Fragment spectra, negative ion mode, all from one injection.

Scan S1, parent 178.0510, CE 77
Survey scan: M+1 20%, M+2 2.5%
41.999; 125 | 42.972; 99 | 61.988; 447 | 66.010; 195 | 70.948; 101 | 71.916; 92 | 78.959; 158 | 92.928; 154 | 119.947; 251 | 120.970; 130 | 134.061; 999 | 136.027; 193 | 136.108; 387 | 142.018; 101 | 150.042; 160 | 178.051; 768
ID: The ion is C9H8NO3-. Eluted at 232 s.

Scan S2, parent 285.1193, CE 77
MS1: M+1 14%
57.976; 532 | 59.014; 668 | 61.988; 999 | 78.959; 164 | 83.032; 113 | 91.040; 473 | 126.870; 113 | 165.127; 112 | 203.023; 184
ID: Ion formula probably C10H21O9-. Some main peaks are unassigned, so the spectrum may be mixed. Eluted at 259 s.

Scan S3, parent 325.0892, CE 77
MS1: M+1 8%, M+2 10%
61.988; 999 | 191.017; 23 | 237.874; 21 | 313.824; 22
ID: Tentative formulas, best first: C10H17N2O10- 0.37. Eluted at 275 s.

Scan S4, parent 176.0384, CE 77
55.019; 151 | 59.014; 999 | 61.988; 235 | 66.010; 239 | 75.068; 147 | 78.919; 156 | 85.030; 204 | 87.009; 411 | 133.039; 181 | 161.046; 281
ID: Tentative formulas, best first: C6H10NO3S- 0.70. Under C6H10NO3S-: fragment formulas: 87.009 C3H3O3-, 85.030 C4H5O2-, 59.014 C2H3O2-, 55.019 C3H3O-. Eluted at 296 s.

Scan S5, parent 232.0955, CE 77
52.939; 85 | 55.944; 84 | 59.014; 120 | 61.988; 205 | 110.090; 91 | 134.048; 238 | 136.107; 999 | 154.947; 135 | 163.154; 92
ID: By mass alone: 134.048 C5H4N5-, 59.014 C2H3O2-. Possible markers: 134.048 (deprotonated adenine). Eluted at 306 s.

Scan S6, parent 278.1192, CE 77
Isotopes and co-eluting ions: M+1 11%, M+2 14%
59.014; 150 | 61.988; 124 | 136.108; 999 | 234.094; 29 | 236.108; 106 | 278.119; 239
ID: Precursor loses C2H2O to 236.108. By mass alone: 59.014 C2H3O2-. Eluted at 316 s.

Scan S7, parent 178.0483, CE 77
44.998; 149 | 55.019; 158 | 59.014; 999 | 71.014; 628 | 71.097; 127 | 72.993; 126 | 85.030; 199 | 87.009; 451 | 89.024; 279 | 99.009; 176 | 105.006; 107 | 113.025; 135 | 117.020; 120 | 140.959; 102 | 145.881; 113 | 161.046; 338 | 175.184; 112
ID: By mass alone: 161.046 C6H9O5-, 117.020 C4H5O4-, 113.025 C5H5O3-, 99.009 C4H3O3-, 89.024 C3H5O3-, 87.009 C3H3O3-, 85.030 C4H5O2-, 72.993 C2HO3-, 71.014 C3H3O2-, 59.014 C2H3O2-, 55.019 C3H3O-. Possible markers: 161.046 (hexose fragment), 89.024 (lactate). The spectrum may be mixed. Eluted at 364 s.

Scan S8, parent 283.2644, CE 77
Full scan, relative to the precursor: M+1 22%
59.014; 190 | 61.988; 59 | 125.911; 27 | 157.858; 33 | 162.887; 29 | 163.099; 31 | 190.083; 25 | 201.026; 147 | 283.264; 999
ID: Ion formula probably C18H35O2-. Eluted at 368 s.

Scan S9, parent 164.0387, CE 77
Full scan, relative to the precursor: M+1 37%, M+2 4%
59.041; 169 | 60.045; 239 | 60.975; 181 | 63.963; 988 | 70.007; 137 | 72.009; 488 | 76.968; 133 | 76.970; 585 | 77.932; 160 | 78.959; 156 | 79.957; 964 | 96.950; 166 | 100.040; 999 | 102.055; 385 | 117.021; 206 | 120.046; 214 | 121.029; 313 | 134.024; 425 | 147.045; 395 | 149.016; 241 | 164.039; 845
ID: By mass alone: 100.040 C4H6NO2-, 72.009 C2H2NO2-. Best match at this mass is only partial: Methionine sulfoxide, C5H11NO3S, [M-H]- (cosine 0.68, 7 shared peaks). Eluted at 406 s.

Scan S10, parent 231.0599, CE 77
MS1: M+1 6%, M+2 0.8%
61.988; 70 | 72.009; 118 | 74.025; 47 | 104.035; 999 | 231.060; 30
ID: By mass alone: 104.035 C3H6NO3-, 72.009 C2H2NO2-. Eluted at 412 s.

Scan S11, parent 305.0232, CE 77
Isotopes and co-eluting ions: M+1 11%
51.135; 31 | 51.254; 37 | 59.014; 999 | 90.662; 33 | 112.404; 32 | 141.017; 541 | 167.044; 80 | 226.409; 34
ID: Likely salt cluster ion: C8H12O8Na3-. A better scan would help confirm this. Eluted at 415 s.

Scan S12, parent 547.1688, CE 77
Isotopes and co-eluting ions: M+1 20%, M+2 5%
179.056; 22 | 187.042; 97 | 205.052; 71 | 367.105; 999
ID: Precursor loses C6H12O6 to 367.105. Tentative formulas, best first: C25H31N4O6S2- 0.20. Eluted at 426 s.

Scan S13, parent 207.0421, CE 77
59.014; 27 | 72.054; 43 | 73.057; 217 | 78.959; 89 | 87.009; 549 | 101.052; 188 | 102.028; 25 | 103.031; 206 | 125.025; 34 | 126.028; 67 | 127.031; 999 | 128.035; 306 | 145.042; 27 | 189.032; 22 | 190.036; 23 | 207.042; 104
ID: Ion formula probably C7H9O7-. The selected precursor is its M+2 isotope peak. Eluted at 485 s.

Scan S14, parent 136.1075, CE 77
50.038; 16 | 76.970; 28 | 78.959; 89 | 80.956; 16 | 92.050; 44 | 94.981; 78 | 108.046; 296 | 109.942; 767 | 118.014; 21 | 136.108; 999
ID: No annotation. The spectrum may be mixed. Eluted at 557 s.

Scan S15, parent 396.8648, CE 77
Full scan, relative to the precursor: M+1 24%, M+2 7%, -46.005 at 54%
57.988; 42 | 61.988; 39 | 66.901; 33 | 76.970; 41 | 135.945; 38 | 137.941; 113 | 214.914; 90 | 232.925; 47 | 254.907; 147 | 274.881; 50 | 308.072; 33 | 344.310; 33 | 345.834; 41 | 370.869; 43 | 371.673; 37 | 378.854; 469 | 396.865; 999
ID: Reads as inorganic or metal-containing ion. Eluted at 608 s.

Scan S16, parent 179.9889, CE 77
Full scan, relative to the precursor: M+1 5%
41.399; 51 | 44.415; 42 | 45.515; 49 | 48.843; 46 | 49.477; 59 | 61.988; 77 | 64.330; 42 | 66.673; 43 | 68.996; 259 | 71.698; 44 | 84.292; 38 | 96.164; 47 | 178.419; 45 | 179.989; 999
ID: Ion formula probably C3F6NO-. Eluted at 624 s.

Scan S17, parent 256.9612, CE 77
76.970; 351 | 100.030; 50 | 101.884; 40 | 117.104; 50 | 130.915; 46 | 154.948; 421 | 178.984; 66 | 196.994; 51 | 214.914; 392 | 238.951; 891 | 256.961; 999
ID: Reads as inorganic or metal-containing ion. The spectrum may be mixed. Eluted at 634 s.

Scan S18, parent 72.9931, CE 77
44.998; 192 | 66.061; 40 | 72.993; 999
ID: The ion is C2HO3-. The spectrum may be mixed. Eluted at 674 s.
Annotated peaks: 44.998 = CHO2-; 72.993 = precursor
Chance of each structure for C2H2O3 [M-H]-: glyoxylate, O=CC(=O)O 21%; other 79%

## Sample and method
Species: Mus musculus
Acquired on: Thermo orbitrap exploris 240
Run details: treatment: 13C-labelled BCAA (Leu, Ile, Val) tracer; material: differentiated brown adipocytes; genotype: MBC knockout; time: 2 h; chromatography: HILIC; ACQUITY UPLC BEH Amide (100 × 2.1mm, 1.7um); Cell
Project: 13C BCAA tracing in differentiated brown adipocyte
